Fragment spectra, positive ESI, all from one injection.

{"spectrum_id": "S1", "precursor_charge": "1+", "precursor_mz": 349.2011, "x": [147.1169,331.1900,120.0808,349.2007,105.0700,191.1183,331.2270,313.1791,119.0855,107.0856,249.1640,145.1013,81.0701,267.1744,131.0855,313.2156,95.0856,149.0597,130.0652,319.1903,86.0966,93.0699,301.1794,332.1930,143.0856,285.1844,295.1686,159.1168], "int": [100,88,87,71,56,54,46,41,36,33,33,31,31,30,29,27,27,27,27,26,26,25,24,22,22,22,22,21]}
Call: Candidate ion formulas, none certain: C21H25N4O+, score 0.10. Precursor loses H2O to 331.1900, CH2O to 319.1903, 2 H2O to 313.1791, CH2O2 + H2O to 285.1844. By mass alone: 159.1168 C12H15+, 147.1169 C11H15+, 145.1013 C11H13+, 143.0856 C11H11+, 131.0855 C10H11+, 130.0652 C9H8N+, 120.0808 C8H10N+, 119.0855 C9H11+, 107.0856 C8H11+, 105.0700 C8H9+, 95.0856 C7H11+, 93.0699 C7H9+, 86.0966 C5H12N+, 81.0701 C6H9+. Elutes at 2.6 min.

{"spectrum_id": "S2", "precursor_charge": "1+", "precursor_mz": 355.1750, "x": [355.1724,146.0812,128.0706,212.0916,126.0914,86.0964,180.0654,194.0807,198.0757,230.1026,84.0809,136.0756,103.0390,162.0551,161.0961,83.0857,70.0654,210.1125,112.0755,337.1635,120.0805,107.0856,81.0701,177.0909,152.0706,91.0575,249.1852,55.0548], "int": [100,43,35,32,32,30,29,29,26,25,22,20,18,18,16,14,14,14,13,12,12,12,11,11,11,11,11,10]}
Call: Precursor loses H2O to 337.1635. By mass alone: 146.0812 C6H12NO3+, 120.0805 C8H10N+, 107.0856 C8H11+, 103.0390 C4H7O3+, 86.0964 C5H12N+, 84.0809 C5H10N+, 83.0857 C6H11+, 81.0701 C6H9+, 70.0654 C4H8N+, 55.0548 C4H7+. Elutes at 2.6 min.

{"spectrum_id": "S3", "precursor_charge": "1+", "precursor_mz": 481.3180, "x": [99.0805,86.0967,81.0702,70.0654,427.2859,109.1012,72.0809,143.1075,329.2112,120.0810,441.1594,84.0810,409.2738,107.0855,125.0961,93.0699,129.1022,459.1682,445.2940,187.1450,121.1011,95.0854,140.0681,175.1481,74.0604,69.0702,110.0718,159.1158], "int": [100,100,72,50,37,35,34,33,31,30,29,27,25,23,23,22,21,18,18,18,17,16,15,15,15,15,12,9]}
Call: Candidate ion formulas, none certain: C28H41N4O3+, score 0.16. Precursor loses 3 H2O to 427.2859. By mass alone: 143.1075 C8H15O2+, 120.0810 C8H10N+, 109.1012 C8H13+, 107.0855 C8H11+, 95.0854 C7H11+, 93.0699 C7H9+, 86.0967 C5H12N+, 84.0810 C5H10N+, 81.0702 C6H9+, 74.0604 C3H8NO+, 72.0809 C4H10N+, 70.0654 C4H8N+, 69.0702 C5H9+. Elutes at 2.5 min.

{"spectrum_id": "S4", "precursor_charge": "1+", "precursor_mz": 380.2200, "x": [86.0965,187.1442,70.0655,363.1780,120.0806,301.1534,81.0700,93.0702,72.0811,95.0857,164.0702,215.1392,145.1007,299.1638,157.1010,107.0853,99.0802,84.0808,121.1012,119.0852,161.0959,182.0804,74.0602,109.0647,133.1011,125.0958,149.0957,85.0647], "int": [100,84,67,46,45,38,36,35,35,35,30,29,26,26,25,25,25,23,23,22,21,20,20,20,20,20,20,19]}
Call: Tentatively Thr-Ile-Phe, CCC(C)C(NC(=O)C(N)C(C)O)C(=O)NC(Cc1ccccc1)C(=O)O or a related isomer (C19H29N3O5, [M+H]+). Class: Polypeptides. A better scan would help confirm this. Elutes at 2.5 min.
Annotated peaks: 301.1534 C17H21N2O3+ (loss of C2H9NO2); 215.1392 C10H19N2O3+; 187.1442 C9H19N2O2+; 182.0804 C9H12NO3+; 164.0702 C9H10NO2+; 161.0959 C11H13O+; 157.1010 C12H13+; 149.0957 C10H13O+; 145.1007 C11H13+; 133.1011 C10H13+; 125.0958 C8H13O+; 120.0806 C8H10N+; 119.0852 C9H11+; 109.0647 C7H9O+; 107.0853 C8H11+; 99.0802 C6H11O+; 95.0857 C7H11+; 93.0702 C7H9+; 86.0965 C5H12N+; 85.0647 C5H9O+; 84.0808 C5H10N+; 81.0700 C6H9+; 74.0602 C3H8NO+; 72.0811 C4H10N+; 70.0655 C4H8N+
Candidates for C19H29N3O5 [M+H]+, with the chance of each: Thr-Ile-Phe, CCC(C)C(NC(=O)C(N)C(C)O)C(=O)NC(Cc1ccccc1)C(=O)O, p=0.35; Thr-Leu-Phe, CC(C)CC(NC(=O)C(N)C(C)O)C(=O)NC(Cc1ccccc1)C(=O)O, p=0.06; not listed, p=0.59

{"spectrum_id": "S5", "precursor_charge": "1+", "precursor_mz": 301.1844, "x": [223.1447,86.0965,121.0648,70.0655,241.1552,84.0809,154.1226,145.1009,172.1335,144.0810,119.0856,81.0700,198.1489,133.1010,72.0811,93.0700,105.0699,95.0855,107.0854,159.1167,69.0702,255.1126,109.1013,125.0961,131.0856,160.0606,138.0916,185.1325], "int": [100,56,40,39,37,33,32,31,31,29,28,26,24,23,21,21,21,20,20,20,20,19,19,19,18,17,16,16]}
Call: By mass alone: 109.1013 C8H13+, 107.0854 C8H11+, 95.0855 C7H11+, 93.0700 C7H9+, 86.0965 C5H12N+, 84.0809 C5H10N+, 81.0700 C6H9+, 72.0811 C4H10N+, 70.0655 C4H8N+, 69.0702 C5H9+. Elutes at 2.5 min.

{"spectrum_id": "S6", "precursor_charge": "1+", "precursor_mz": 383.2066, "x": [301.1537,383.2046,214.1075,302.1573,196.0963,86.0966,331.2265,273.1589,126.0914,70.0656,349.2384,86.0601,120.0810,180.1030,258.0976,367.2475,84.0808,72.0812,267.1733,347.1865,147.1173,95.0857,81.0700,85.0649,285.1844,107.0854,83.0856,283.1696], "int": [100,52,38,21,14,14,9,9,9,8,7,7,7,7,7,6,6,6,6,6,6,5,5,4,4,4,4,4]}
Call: Candidate ion formulas, none certain: C21H27N4O3+, score 0.08. By mass alone: 147.1173 C11H15+, 120.0810 C8H10N+, 95.0857 C7H11+, 86.0966 C5H12N+, 86.0601 C4H8NO+, 84.0808 C5H10N+, 81.0700 C6H9+, 72.0812 C4H10N+, 70.0656 C4H8N+. Elutes at 2.5 min.

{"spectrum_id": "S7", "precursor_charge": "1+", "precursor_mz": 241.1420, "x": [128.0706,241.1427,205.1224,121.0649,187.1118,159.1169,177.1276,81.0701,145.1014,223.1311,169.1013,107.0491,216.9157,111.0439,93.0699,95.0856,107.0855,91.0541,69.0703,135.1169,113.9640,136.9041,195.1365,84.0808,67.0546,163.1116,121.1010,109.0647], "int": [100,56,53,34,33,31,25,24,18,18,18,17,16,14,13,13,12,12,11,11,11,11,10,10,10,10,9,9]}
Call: Precursor loses H2O to 223.1311, CH2O2 to 195.1365. By mass alone: 135.1169 C10H15+, 107.0855 C8H11+, 95.0856 C7H11+, 93.0699 C7H9+, 91.0541 C7H7+, 84.0808 C5H10N+, 81.0701 C6H9+, 69.0703 C5H9+, 67.0546 C5H7+. Elutes at 2.5 min.

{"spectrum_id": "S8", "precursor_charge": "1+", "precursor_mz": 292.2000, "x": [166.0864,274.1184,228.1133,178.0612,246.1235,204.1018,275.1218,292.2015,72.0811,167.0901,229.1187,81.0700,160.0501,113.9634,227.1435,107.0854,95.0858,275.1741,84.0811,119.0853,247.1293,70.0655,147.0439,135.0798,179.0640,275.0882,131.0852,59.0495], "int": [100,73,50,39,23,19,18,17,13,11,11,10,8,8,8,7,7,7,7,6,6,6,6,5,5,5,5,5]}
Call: Best ion formula, uncertain: C16H26N3O2+. A better scan would help confirm this. Elutes at 2.5 min.

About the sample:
Organism: Rattus norvegicus
Acquired on: Q Exactive
Material: feces
Title: ONR RatStudy
